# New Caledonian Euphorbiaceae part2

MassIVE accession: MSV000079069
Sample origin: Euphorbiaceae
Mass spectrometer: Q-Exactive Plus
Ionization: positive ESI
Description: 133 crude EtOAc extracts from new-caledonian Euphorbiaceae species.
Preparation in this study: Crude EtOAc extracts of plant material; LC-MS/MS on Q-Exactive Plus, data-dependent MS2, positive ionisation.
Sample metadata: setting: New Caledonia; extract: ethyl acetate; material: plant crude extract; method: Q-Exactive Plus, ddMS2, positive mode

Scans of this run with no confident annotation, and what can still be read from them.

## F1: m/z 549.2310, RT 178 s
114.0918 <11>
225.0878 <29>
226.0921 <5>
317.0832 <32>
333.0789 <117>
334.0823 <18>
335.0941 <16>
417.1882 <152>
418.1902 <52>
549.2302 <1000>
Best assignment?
By mass alone: 114.0918 C6H12NO+. No formula scored well. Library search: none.

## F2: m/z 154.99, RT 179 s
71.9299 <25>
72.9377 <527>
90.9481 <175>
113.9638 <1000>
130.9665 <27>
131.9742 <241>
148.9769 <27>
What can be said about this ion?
Likely inorganic or metal-containing ion. Estimated probability 0.80.

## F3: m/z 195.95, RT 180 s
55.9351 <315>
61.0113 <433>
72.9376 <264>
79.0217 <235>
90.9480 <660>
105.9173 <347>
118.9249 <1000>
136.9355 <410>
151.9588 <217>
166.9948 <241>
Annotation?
Likely inorganic or metal-containing ion. Estimated probability 0.80.

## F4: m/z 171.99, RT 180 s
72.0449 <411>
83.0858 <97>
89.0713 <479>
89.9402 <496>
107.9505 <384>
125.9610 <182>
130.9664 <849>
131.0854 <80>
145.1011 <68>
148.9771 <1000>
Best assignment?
Likely inorganic or metal-containing ion. Estimated probability 0.80.

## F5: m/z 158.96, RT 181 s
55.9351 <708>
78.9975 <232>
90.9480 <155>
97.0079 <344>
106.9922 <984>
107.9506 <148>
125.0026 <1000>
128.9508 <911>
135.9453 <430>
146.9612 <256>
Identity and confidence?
Likely inorganic or metal-containing ion. Estimated probability 0.80.

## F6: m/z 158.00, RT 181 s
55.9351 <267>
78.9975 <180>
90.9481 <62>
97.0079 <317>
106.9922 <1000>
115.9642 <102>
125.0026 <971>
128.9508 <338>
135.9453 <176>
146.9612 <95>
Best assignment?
Likely inorganic or metal-containing ion. Estimated probability 0.80.

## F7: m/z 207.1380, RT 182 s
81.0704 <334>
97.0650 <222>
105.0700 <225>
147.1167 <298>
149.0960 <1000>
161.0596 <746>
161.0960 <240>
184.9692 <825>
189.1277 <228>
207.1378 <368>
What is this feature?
By mass alone: 161.0960 C11H13O+, 149.0960 C10H13O+, 147.1167 C11H15+, 105.0700 C8H9+, 97.0650 C6H9O+, 81.0704 C6H9+. No formula scored well. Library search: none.

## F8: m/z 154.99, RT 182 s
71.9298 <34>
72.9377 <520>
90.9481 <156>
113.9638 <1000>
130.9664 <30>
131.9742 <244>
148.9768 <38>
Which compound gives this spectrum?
Likely inorganic or metal-containing ion. Estimated probability 0.80.

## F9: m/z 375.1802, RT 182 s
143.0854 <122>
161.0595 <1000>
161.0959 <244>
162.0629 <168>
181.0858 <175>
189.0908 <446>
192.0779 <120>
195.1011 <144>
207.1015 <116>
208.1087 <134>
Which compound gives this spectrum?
By mass alone: 161.0959 C11H13O+, 143.0854 C11H11+. No formula scored well. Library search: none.

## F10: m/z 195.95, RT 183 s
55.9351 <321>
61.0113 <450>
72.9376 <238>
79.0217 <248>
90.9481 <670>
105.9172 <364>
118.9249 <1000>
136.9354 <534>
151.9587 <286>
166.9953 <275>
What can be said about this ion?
Likely inorganic or metal-containing ion. Estimated probability 0.80.

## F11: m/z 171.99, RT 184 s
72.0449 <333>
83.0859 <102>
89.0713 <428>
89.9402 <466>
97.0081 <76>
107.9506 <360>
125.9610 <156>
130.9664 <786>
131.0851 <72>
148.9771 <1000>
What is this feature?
Likely inorganic or metal-containing ion. Estimated probability 0.80.

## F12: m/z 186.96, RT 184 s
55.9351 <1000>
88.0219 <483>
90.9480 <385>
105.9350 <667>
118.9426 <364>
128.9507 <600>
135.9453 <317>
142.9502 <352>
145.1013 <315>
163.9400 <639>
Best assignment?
Likely inorganic or metal-containing ion. Estimated probability 0.80.

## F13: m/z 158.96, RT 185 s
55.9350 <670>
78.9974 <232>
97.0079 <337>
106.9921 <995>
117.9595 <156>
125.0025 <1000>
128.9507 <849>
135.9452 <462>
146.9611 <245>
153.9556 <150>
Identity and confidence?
Likely inorganic or metal-containing ion. Estimated probability 0.80.

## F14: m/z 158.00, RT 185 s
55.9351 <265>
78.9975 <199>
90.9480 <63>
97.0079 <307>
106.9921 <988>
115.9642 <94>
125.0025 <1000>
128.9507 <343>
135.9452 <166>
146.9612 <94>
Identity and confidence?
Likely inorganic or metal-containing ion. Estimated probability 0.80.

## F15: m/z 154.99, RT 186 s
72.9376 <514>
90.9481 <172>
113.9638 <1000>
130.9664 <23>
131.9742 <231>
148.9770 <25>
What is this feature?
Likely inorganic or metal-containing ion. Estimated probability 0.80.

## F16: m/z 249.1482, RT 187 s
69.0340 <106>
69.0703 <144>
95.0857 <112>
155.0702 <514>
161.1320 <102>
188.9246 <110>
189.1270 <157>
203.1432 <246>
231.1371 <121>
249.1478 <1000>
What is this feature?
By mass alone: 155.0702 C8H11O3+, 95.0857 C7H11+, 69.0703 C5H9+, 69.0340 C4H5O+. No formula scored well. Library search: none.

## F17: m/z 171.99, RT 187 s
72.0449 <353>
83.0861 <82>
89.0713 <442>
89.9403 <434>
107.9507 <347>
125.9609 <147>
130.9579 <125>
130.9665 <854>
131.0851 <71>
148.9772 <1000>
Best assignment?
Likely inorganic or metal-containing ion. Estimated probability 0.80.

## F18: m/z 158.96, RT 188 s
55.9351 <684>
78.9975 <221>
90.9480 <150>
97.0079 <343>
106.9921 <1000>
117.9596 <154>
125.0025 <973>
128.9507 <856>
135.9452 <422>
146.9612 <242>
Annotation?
Likely inorganic or metal-containing ion. Estimated probability 0.80.

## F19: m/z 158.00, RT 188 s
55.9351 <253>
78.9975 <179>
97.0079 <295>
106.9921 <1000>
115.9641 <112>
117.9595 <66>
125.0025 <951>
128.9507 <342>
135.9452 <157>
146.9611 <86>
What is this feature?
Likely inorganic or metal-containing ion. Estimated probability 0.80.

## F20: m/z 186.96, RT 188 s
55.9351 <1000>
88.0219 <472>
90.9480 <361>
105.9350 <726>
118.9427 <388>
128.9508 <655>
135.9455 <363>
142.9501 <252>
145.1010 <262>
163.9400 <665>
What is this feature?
Likely inorganic or metal-containing ion. Estimated probability 0.80.

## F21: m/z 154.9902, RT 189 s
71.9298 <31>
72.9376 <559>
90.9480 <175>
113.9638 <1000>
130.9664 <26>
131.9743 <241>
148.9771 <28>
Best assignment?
Likely inorganic or metal-containing ion. Estimated probability 0.80.

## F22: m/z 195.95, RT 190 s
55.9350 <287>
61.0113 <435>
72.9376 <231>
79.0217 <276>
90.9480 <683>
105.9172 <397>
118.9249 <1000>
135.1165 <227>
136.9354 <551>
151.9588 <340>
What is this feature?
Likely inorganic or metal-containing ion. Estimated probability 0.80.

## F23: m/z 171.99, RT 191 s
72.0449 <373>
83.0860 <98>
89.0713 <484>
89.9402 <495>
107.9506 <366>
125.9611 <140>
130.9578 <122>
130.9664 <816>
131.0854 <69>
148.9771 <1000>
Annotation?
Likely inorganic or metal-containing ion. Estimated probability 0.80.

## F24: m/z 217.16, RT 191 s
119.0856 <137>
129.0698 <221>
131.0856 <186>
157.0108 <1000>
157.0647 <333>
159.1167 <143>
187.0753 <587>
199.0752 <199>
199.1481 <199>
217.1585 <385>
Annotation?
By mass alone: 159.1167 C12H15+, 131.0856 C10H11+, 129.0698 C10H9+, 119.0856 C9H11+. No formula scored well. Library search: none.

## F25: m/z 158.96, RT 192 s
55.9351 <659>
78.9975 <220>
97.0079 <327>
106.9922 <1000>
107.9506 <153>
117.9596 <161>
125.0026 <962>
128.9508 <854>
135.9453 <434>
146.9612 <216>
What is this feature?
Likely inorganic or metal-containing ion. Estimated probability 0.80.

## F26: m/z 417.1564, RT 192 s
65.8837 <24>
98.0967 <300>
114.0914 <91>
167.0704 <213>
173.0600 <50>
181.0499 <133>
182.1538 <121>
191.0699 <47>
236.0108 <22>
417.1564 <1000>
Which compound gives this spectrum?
By mass alone: 114.0914 C6H12NO+, 98.0967 C6H12N+. No formula scored well. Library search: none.

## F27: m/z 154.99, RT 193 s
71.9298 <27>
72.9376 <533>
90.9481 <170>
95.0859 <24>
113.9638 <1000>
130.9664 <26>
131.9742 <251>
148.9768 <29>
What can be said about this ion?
Likely inorganic or metal-containing ion. Estimated probability 0.80.

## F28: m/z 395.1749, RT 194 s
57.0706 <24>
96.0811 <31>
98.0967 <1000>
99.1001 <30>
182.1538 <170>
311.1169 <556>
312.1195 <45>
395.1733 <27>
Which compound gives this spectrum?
By mass alone: 98.0967 C6H12N+. No formula scored well. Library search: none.

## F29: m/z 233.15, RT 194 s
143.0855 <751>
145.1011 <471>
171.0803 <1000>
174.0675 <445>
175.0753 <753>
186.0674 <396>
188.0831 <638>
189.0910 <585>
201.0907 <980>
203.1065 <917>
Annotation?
No formula scored well. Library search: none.

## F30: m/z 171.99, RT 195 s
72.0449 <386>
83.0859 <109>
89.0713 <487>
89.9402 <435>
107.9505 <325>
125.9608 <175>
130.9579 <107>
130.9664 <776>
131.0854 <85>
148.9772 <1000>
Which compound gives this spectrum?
Likely inorganic or metal-containing ion. Estimated probability 0.80.
